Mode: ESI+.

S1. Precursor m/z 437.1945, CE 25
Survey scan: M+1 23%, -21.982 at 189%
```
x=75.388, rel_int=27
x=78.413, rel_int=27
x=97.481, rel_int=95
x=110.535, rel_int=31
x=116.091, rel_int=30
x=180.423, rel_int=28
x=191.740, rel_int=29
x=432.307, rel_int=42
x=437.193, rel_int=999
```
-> Ion formula probably C24H30NaO6+. Another ion of the same compound would help confirm this. tR 13.6 min.

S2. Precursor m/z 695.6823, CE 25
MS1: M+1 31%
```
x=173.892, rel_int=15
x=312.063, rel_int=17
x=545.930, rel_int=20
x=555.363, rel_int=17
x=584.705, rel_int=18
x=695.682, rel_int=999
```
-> Likely inorganic or metal-containing ion. tR 13.7 min.

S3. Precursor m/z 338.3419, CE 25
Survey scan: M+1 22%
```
x=81.071, rel_int=181, ion=C6H9+
x=83.086, rel_int=202, ion=C6H11+
x=88.113, rel_int=774, ion=C5H14N+
x=95.086, rel_int=199, ion=C7H11+
x=97.102, rel_int=376, ion=C7H13+
x=109.102, rel_int=138, ion=C8H13+
x=111.117, rel_int=315, ion=C8H15+
x=114.092, rel_int=120, ion=C6H12NO+
x=123.117, rel_int=123, ion=C9H15+
x=135.117, rel_int=182, ion=C10H15+
x=149.133, rel_int=223, ion=C11H17+
x=303.305, rel_int=239
x=321.314, rel_int=319
x=338.342, rel_int=999, ion=C22H44NO+ precursor
```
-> Likely formula C22H43NO ([M+H]+, ion C22H44NO+). Class: Fatty Acyls. tR 13.7 min.

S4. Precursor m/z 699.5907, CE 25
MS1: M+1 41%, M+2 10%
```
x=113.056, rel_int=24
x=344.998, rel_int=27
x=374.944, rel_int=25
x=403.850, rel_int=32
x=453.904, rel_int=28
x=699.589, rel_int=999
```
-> Likely inorganic or metal-containing ion. tR 13.8 min.

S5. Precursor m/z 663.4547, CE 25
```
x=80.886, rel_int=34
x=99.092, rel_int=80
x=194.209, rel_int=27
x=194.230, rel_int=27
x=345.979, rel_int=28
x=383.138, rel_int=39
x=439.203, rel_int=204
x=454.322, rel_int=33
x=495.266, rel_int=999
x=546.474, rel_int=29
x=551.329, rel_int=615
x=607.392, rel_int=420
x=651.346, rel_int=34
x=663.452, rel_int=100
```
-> Likely Tris(2,4-di-tert-butylphenyl)phosphate, CC(C)(C)c1ccc(OP(=O)(Oc2ccc(C(C)(C)C)cc2C(C)(C)C)Oc2ccc(C(C)(C)C)cc2C(C)(C)C)c(C(C)(C)C)c1 (C42H63O4P, [M+H]+). The spectrum may be mixed. tR 13.8 min.

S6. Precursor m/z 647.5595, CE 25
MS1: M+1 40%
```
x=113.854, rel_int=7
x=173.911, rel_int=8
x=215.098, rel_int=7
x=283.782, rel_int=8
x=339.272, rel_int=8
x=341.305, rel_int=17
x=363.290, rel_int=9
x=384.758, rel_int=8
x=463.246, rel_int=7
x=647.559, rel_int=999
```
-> Ion formula C39H76NaO5+; adduct and structure open. This scan alone may not settle the call. tR 13.8 min.

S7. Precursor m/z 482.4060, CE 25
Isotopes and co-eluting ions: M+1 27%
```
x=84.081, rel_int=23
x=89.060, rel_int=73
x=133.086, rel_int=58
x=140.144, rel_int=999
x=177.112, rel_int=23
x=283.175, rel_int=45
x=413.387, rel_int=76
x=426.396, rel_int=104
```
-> Ion formula C25H56NO7+; adduct and structure open. Class: Organooxygen compounds. This scan alone may not settle the call. tR 13.8 min.

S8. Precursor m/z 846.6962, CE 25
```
x=86.097, rel_int=36
x=94.093, rel_int=22
x=94.098, rel_int=38
x=125.001, rel_int=21
x=184.074, rel_int=999, ion=C5H15NO4P+
x=245.984, rel_int=20
x=306.280, rel_int=65, ion=C20H36NO+
x=307.284, rel_int=47
x=324.289, rel_int=42
x=522.600, rel_int=51, ion=C36H76N+
x=523.601, rel_int=79
```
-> Likely formula C48H96NO8P ([M+H]+, ion C48H97NO8P+). Class: Glycerophospholipids. This scan alone may not settle the call. The spectrum may be mixed. tR 13.8 min.

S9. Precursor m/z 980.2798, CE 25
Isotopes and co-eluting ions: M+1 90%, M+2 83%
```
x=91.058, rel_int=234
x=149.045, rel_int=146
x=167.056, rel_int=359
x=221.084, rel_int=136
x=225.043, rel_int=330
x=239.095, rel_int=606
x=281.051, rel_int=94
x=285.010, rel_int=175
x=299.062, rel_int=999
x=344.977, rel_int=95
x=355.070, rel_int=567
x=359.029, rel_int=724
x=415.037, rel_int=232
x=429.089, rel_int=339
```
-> Likely siloxane background ion. tR 13.9 min.

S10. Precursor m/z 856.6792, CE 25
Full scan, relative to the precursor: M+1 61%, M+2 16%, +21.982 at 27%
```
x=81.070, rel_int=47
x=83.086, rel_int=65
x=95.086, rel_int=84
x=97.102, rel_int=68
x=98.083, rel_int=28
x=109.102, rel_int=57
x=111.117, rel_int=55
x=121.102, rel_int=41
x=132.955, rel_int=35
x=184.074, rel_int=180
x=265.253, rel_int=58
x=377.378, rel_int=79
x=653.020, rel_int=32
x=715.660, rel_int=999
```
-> Ion formula C49H95NO8P+; adduct and structure open. tR 14.0 min.

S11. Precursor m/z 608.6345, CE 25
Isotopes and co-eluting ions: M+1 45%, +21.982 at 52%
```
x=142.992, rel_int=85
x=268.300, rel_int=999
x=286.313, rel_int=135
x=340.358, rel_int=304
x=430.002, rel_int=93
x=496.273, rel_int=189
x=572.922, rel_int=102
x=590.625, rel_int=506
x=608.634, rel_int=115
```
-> Likely formula C40H81NO2 ([M+H]+, ion C40H82NO2+). tR 14.0 min.

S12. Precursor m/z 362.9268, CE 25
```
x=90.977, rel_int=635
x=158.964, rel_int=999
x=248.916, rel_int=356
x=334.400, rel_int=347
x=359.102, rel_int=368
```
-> Likely inorganic or metal-containing ion. tR 14.2 min.

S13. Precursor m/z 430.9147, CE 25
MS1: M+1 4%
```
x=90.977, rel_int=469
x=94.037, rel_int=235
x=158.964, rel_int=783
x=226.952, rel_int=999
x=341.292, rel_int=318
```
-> Likely inorganic or metal-containing ion. tR 14.3 min.

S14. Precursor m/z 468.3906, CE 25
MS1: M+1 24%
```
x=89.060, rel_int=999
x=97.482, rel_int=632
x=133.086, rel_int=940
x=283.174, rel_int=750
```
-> Ion formula probably C24H54NO7+. This spectrum alone may not be enough to confirm it. tR 14.3 min.

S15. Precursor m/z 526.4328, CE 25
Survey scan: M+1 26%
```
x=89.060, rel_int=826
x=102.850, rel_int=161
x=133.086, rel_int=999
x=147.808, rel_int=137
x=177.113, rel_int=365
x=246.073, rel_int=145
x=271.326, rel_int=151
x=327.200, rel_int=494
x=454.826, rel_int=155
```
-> Ion formula probably C27H60NO8+. Class: Organooxygen compounds. This scan alone may not settle the call. tR 14.3 min.
Possible structures for C27H56O8 [M+NH4]+ (probability): CCCCCCCCCCCCCOCCOCCOCCOCCOCCOCCOCCO, p=0.19; something else, p=0.81

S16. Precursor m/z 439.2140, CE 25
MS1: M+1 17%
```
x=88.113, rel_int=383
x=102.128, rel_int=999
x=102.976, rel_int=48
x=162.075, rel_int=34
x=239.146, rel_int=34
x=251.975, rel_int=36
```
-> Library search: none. No formula scored well. Small ions: 102.128 C6H16N+, 88.113 C5H14N+. tR 14.3 min.

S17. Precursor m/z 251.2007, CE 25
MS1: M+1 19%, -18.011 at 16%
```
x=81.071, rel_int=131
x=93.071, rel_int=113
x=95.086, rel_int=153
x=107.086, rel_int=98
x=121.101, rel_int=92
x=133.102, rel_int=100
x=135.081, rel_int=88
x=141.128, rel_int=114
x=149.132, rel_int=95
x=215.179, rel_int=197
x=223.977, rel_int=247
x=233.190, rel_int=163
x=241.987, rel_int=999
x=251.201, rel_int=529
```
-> Ion formula C16H27O2+; adduct and structure open. tR 14.4 min.

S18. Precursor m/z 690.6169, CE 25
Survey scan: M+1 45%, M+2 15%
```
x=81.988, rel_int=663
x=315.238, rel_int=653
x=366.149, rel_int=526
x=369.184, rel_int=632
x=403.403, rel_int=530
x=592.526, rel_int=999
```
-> Ion formula C42H85KNO3+; adduct and structure open. Another ion of the same compound would help confirm this. tR 14.4 min.

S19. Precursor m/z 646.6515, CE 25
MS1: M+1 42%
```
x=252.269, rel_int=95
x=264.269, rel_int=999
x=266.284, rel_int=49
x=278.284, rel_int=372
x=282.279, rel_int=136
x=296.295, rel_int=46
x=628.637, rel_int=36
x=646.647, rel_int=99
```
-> Ion formula C43H84NO2+; adduct and structure open. tR 14.5 min.

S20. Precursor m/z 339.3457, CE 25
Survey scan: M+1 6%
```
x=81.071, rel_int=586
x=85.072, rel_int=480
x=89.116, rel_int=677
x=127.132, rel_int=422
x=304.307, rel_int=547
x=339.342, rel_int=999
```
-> Ion formula C22H44NO+; adduct and structure open. What was isolated is the M+1 isotope of that ion. tR 14.5 min.

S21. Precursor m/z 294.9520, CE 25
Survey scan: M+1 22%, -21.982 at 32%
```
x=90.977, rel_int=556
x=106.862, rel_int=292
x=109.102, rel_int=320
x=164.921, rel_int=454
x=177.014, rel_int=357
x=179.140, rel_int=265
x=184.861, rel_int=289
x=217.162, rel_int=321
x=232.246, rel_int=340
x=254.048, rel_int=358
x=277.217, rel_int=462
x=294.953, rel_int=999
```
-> Likely inorganic or metal-containing ion. This scan alone may not settle the call. tR 14.6 min.

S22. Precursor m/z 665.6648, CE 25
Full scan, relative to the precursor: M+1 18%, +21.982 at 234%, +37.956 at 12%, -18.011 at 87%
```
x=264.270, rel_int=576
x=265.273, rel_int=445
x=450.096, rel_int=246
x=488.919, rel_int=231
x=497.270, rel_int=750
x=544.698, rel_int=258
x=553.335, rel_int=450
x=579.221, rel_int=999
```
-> Ion formula C43H86NO3+; adduct and structure open. What was isolated is the M+1 isotope of that ion. tR 14.6 min.

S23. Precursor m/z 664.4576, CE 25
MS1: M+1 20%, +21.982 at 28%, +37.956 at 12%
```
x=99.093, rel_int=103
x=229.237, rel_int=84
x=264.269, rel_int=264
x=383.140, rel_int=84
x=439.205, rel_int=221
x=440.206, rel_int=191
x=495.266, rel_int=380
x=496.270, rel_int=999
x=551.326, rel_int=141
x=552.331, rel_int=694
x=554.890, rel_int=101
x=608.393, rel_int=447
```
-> Ion formula C42H64O4P+; adduct and structure open. What was isolated is the M+1 isotope of that ion. tR 14.6 min.

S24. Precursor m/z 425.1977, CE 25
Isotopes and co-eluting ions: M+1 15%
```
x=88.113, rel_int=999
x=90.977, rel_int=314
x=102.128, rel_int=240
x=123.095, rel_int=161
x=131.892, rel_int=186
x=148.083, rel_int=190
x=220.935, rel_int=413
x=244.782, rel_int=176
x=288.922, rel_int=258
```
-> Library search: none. No formula scored well. Small ions: 102.128 C6H16N+, 88.113 C5H14N+. tR 14.6 min.

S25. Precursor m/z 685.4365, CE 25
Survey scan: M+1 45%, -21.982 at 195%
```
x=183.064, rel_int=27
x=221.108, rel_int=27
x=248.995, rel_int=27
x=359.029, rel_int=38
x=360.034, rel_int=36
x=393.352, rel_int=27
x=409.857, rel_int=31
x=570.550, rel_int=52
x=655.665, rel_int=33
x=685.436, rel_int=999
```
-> Ion formula C42H63NaO4P+; adduct and structure open. Another ion of the same compound would help confirm this. tR 14.7 min.

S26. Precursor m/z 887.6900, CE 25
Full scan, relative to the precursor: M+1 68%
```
x=80.025, rel_int=55, ion=C5H4O+•
x=125.878, rel_int=47
x=887.690, rel_int=999, ion=C59H92NaO4+ precursor
```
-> [M+Na]+ of C59H92O4; best candidate, uncertain: Ubiquinol, COc1c(O)c(C)c(CC=C(C)CCC=C(C)CCC=C(C)CCC=C(C)CCC=C(C)CCC=C(C)CCC=C(C)CCC=C(C)CCC=C(C)CCC=C(C)C)c(O)c1OC. Another ion of the same compound would help confirm this. tR 14.9 min.

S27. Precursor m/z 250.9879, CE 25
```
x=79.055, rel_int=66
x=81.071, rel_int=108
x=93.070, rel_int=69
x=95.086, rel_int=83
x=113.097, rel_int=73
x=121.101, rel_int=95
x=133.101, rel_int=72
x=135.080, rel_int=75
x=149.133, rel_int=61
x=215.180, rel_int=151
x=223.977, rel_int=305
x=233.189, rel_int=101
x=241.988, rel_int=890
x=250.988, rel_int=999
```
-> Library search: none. No formula scored well. Precursor loses HCN to 223.977. The spectrum may be mixed. tR 14.9 min.

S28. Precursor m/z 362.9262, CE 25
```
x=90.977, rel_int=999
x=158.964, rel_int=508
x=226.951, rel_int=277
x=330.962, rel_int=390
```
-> Likely inorganic or metal-containing ion. tR 15.1 min.

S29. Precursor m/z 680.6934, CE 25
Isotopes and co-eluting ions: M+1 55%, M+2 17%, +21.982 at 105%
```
x=81.071, rel_int=26
x=95.086, rel_int=37
x=140.118, rel_int=27
x=179.822, rel_int=25
x=266.284, rel_int=117
x=284.295, rel_int=275
x=294.316, rel_int=44, ion=C20H40N+
x=302.305, rel_int=80
x=312.326, rel_int=64
x=396.420, rel_int=127
x=566.641, rel_int=47
x=568.440, rel_int=26
x=644.667, rel_int=70
x=662.682, rel_int=999, ion=C44H88NO2+ (loss of H2O)
```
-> Likely the lipid Cer 44:0;O2 (C44H89NO3, [M+H]+). tR 15.2 min.

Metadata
Species: Homo sapiens
Mass spectrometer: Thermo Q Exactive Orbitrap
Extract: methanol-chloroform lipid extraction
Method: positive ion mode
Genotype: STBD1 knockdown (shSTBD1)
Strain: RCC4
Medium: DMEM with 10% fetal bovine serum
Material: renal cancer cells
Data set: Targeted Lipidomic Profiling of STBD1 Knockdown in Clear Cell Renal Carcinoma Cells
